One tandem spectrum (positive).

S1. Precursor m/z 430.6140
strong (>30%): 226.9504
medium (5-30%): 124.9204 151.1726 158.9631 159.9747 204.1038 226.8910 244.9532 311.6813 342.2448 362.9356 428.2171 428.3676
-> Likely inorganic or metal-containing ion. Confidence 0.65. RT = 10.1 min

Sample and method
Species: Homo sapiens
MS platform: maXis
Preparation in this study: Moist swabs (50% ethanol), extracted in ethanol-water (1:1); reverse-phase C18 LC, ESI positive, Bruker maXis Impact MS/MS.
Clinical group: healthy
Method: electrospray ionization (positive), C18 reverse phase, maXis Impact
Material: skin swab
Extract: ethanol-water (1:1)
Title: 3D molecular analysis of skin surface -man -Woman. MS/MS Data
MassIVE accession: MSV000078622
